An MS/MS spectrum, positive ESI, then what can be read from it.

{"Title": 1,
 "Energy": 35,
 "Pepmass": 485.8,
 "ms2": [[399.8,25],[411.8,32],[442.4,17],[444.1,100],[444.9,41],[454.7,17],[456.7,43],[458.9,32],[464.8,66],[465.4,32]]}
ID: Reads as inorganic or metal-containing ion. Estimated probability 0.65. Eluted at 105.4 min.

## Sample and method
MS platform: LTQ-FT (Thermo Fisher Scientific)
Run details: blank injection
Title: Untargeted metabolome analysis of foods using LC-MS (1)
Repository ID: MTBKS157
